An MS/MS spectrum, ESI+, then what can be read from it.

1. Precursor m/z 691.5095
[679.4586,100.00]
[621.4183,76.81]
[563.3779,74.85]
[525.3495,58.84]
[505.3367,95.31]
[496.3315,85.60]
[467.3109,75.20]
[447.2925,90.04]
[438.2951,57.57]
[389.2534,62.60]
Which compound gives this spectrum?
No confident formula. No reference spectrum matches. Eluted at 717 s.

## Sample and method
Sample origin: Mus musculus
Acquired on: impact
Material: caecum tissue
Health: healthy
Method: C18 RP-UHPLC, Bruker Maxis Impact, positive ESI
Extract: methanol-water (1:1)
Data set: SEED Grants - Intestinal FXR agonism protects against colon cancer via secondary metabolites communication
MassIVE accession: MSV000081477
